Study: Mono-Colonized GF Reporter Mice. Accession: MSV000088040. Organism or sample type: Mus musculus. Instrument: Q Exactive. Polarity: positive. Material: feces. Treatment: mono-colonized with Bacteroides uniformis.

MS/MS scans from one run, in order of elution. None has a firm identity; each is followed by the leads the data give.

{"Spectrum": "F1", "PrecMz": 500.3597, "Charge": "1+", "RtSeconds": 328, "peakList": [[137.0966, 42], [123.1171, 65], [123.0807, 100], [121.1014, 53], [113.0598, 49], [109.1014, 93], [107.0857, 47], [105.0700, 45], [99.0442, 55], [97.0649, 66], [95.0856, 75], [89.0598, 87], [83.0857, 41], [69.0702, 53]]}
Tentative composition C27H50NO7+.
Peak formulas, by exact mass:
  123.1171 C9H15+
  113.0598 C6H9O2+
  109.1014 C8H13+
  107.0857 C8H11+
  105.0700 C8H9+
  99.0442 C5H7O2+
  97.0649 C6H9O+
  95.0856 C7H11+
  83.0857 C6H11+
  69.0702 C5H9+

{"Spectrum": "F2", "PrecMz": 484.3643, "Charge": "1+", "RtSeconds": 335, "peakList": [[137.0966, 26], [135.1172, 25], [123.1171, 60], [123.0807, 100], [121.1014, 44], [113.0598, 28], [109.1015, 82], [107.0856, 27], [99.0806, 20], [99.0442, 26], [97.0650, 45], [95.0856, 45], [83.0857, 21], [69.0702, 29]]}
Likely formula C27H46O6 ([M+NH4]+, ion C27H50NO6+).
Peak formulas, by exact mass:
  135.1172 C10H15+
  123.1171 C9H15+
  113.0598 C6H9O2+
  109.1015 C8H13+
  107.0856 C8H11+
  99.0806 C6H11O+
  99.0442 C5H7O2+
  97.0650 C6H9O+
  95.0856 C7H11+
  83.0857 C6H11+
  69.0702 C5H9+

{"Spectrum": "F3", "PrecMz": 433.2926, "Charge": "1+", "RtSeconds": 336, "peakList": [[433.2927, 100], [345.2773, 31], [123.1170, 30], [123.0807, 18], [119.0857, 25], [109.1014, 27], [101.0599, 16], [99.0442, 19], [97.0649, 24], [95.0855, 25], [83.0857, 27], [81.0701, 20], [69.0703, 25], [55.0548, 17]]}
Likely formula C24H42O5 ([M+Na]+, ion C24H42NaO5+).
Peak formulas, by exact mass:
  433.2927 C24H42NaO5+ precursor
  345.2773 C21H38NaO2+ (loss of C3H4O3)
  123.1170 C9H15+
  119.0857 C9H11+
  109.1014 C8H13+
  101.0599 C5H9O2+
  99.0442 C5H7O2+
  97.0649 C6H9O+
  95.0855 C7H11+
  83.0857 C6H11+
  81.0701 C6H9+
  69.0703 C5H9+
  55.0548 C4H7+

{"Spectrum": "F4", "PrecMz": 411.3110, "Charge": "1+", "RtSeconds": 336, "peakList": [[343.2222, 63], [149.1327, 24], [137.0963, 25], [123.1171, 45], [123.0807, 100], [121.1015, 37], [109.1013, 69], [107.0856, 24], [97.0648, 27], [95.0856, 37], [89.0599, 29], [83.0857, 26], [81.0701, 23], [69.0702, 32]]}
Likely formula C24H42O5 ([M+H]+, ion C24H43O5+).
Peak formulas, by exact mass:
  149.1327 C11H17+
  123.1171 C9H15+
  109.1013 C8H13+
  107.0856 C8H11+
  97.0648 C6H9O+
  95.0856 C7H11+
  83.0857 C6H11+
  81.0701 C6H9+
  69.0702 C5H9+

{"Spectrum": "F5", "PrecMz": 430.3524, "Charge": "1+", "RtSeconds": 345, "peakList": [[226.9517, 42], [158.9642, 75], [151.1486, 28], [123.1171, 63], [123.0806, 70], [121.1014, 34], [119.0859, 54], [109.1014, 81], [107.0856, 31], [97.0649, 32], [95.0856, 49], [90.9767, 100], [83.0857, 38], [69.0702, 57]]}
Likely formula C24H44O5 ([M+NH4]+, ion C24H48NO5+).
Peak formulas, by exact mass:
  151.1486 C11H19+
  123.1171 C9H15+
  119.0859 C9H11+
  109.1014 C8H13+
  107.0856 C8H11+
  97.0649 C6H9O+
  95.0856 C7H11+
  83.0857 C6H11+
  69.0702 C5H9+

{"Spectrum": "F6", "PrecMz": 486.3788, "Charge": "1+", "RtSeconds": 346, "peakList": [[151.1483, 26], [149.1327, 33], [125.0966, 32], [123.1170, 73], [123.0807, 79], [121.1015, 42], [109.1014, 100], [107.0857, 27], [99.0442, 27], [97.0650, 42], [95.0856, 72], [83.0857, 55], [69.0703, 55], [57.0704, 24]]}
Likely formula C27H48O6 ([M+NH4]+, ion C27H52NO6+).
Peak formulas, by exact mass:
  151.1483 C11H19+
  149.1327 C11H17+
  125.0966 C8H13O+
  123.1170 C9H15+
  109.1014 C8H13+
  107.0857 C8H11+
  99.0442 C5H7O2+
  97.0650 C6H9O+
  95.0856 C7H11+
  83.0857 C6H11+
  69.0703 C5H9+
  57.0704 C4H9+

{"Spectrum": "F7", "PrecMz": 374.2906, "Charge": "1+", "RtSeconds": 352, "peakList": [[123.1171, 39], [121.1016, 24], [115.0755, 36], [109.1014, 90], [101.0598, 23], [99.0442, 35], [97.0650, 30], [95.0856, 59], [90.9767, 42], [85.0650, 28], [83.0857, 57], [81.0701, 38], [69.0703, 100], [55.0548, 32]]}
Likely formula C20H36O5 ([M+NH4]+, ion C20H40NO5+).
Peak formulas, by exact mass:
  123.1171 C9H15+
  115.0755 C6H11O2+
  109.1014 C8H13+
  101.0598 C5H9O2+
  99.0442 C5H7O2+
  97.0650 C6H9O+
  95.0856 C7H11+
  85.0650 C5H9O+
  83.0857 C6H11+
  81.0701 C6H9+
  69.0703 C5H9+
  55.0548 C4H7+

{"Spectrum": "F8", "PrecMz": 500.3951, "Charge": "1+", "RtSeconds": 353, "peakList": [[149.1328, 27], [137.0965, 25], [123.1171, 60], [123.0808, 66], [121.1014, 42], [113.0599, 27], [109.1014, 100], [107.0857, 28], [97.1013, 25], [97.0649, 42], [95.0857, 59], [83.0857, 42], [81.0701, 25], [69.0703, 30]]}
Tentative composition C28H54NO6+. The call may need more than this one scan.
Peak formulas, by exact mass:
  149.1328 C11H17+
  123.1171 C9H15+
  113.0599 C6H9O2+
  109.1014 C8H13+
  107.0857 C8H11+
  97.1013 C7H13+
  97.0649 C6H9O+
  95.0857 C7H11+
  83.0857 C6H11+
  81.0701 C6H9+
  69.0703 C5H9+

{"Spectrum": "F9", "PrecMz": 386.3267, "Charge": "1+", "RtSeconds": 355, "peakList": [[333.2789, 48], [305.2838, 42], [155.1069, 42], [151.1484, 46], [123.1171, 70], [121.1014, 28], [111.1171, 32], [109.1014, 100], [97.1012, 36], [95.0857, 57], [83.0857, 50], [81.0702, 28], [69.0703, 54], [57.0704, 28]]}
Likely formula C22H40O4 ([M+NH4]+, ion C22H44NO4+).
Peak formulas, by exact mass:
  333.2789 C22H37O2+ (loss of 2 H2O + NH3)
  305.2838 C21H37O+ (loss of CH7NO3)
  155.1069 C9H15O2+
  151.1484 C11H19+
  123.1171 C9H15+
  111.1171 C8H15+
  109.1014 C8H13+
  97.1012 C7H13+
  95.0857 C7H11+
  83.0857 C6H11+
  81.0702 C6H9+
  69.0703 C5H9+
  57.0704 C4H9+

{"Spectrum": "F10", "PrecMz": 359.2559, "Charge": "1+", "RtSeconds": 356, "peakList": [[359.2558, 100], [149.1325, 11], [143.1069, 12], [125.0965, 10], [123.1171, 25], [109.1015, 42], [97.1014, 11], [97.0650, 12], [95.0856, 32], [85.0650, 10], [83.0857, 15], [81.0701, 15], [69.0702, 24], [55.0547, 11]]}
Tentative composition C21H36NaO3+. This ion alone may not settle the call.
Peak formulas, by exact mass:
  359.2558 C21H36NaO3+ precursor
  149.1325 C11H17+
  143.1069 C8H15O2+
  125.0965 C8H13O+
  123.1171 C9H15+
  109.1015 C8H13+
  97.1014 C7H13+
  97.0650 C6H9O+
  95.0856 C7H11+
  85.0650 C5H9O+
  83.0857 C6H11+
  81.0701 C6H9+
  69.0702 C5H9+
  55.0547 C4H7+

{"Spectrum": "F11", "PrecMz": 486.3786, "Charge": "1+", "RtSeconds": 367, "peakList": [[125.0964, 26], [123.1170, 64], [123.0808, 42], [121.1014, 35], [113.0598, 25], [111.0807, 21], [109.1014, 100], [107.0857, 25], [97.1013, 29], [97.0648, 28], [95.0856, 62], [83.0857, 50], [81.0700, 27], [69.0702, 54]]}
Likely formula C27H48O6 ([M+NH4]+, ion C27H52NO6+).
Peak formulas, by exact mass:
  125.0964 C8H13O+
  123.1170 C9H15+
  113.0598 C6H9O2+
  111.0807 C7H11O+
  109.1014 C8H13+
  107.0857 C8H11+
  97.1013 C7H13+
  97.0648 C6H9O+
  95.0856 C7H11+
  83.0857 C6H11+
  81.0700 C6H9+
  69.0702 C5H9+

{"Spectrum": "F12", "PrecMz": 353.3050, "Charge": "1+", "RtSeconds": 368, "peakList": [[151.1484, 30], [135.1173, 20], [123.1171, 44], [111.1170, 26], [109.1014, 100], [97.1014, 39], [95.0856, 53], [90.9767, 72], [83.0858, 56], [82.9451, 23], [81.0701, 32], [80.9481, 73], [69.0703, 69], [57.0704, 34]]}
Likely formula C22H40O3 ([M+H]+, ion C22H41O3+).
Peak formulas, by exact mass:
  151.1484 C11H19+
  135.1173 C10H15+
  123.1171 C9H15+
  111.1170 C8H15+
  109.1014 C8H13+
  97.1014 C7H13+
  95.0856 C7H11+
  83.0858 C6H11+
  81.0701 C6H9+
  69.0703 C5H9+
  57.0704 C4H9+
Possible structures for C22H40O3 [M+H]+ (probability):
  CC(=O)OCCC(C)CCC1C(C)(O)CCC2C(C)(C)CCCC21C 0.06
  CC(=O)OCCC(C)CCC1(C)C(C)CCC2(C)C1CCCC2(C)O 0.04
  other 0.90

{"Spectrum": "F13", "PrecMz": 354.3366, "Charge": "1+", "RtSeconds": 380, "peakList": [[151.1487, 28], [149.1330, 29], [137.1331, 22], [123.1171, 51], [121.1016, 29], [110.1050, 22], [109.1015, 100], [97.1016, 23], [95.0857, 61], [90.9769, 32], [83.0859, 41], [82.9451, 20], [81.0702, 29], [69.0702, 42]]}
Tentative composition C22H44NO2+.
Peak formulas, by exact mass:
  151.1487 C11H19+
  149.1330 C11H17+
  137.1331 C10H17+
  123.1171 C9H15+
  109.1015 C8H13+
  97.1016 C7H13+
  95.0857 C7H11+
  83.0859 C6H11+
  81.0702 C6H9+
  69.0702 C5H9+

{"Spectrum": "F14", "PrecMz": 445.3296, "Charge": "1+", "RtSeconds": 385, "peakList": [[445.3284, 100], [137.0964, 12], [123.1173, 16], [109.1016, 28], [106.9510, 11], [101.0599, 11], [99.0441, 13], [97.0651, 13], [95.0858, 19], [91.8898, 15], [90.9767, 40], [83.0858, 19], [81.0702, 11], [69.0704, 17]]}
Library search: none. Formula: undetermined. Low-mass fragments fit 123.1173 C9H15+, 109.1016 C8H13+, 101.0599 C5H9O2+, 99.0441 C5H7O2+, 97.0651 C6H9O+, 95.0858 C7H11+, 83.0858 C6H11+, 81.0702 C6H9+, 69.0704 C5H9+.

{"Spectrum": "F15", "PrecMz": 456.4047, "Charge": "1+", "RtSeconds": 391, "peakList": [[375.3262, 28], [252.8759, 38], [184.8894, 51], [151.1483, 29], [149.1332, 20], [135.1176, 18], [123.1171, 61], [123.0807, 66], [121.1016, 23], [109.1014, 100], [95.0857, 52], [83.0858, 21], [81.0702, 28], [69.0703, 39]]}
Likely formula C27H50O4 ([M+NH4]+, ion C27H54NO4+).
Peak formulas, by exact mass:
  375.3262 C25H43O2+ (loss of C2H11NO2)
  151.1483 C11H19+
  149.1332 C11H17+
  135.1176 C10H15+
  123.1171 C9H15+
  109.1014 C8H13+
  95.0857 C7H11+
  83.0858 C6H11+
  81.0702 C6H9+
  69.0703 C5H9+
